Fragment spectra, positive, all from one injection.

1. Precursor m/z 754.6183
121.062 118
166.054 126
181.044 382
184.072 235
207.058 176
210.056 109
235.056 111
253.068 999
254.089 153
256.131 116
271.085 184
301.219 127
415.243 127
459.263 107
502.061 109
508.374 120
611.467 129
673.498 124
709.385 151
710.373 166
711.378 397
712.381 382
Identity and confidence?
Ion formula probably C44H84NO8+. This scan alone may not settle the call. Much of the strong signal is not assigned to this ion. Retention time: 11.7 min.

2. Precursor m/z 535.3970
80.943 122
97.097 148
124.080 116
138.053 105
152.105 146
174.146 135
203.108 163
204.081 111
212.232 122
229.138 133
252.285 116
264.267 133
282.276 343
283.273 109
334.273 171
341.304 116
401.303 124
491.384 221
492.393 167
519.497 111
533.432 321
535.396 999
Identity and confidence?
Precursor loses HNCO to 492.393. Retention time: 10.2 min.

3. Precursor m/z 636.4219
106.045 119
147.173 117
184.073 191
198.141 122
219.115 137
229.139 135
267.238 124
277.139 167
281.237 148
294.208 145
310.273 115 C19H36NO2+
333.240 130 C21H33O3+
353.262 141
373.200 124
377.306 117 C24H41O3+
449.182 117
495.405 999 C30H55O5+
502.239 132
558.406 122
580.242 159
605.982 163
621.407 124
Annotation?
Ion formula probably C32H63NO9P+. Retention time: 8.5 min.

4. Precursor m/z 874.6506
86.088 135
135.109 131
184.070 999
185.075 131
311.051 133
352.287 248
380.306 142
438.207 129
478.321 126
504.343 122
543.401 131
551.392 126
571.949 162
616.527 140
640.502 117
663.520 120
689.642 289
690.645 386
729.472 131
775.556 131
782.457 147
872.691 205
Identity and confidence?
Ion formula probably C48H93NO10P+. Retention time: 8.0 min.

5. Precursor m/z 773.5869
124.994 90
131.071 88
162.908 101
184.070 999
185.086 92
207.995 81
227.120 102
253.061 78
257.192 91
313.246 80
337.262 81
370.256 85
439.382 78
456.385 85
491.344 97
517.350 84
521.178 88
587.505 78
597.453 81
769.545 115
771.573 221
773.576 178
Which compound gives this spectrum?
Ion formula probably C42H82N2O8P+. This scan alone may not settle the call. Retention time: 11.9 min.

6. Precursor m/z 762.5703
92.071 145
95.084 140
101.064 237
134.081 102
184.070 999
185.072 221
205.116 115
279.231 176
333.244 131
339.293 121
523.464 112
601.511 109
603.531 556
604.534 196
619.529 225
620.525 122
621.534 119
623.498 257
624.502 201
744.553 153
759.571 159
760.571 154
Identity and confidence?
Precursor loses H2O to 744.553. Low-mass fragments fit 134.081 C5H12NO3+, 92.071 C3H10NO2+. Retention time: 9.5 min.

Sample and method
Species named by the depositors: Homo sapiens
Instrument: maXis
Preparation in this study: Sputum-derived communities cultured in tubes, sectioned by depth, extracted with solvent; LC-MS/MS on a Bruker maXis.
Material: sputum culture section
Treatment: untreated
Dataset: 3D WinCF Tubes
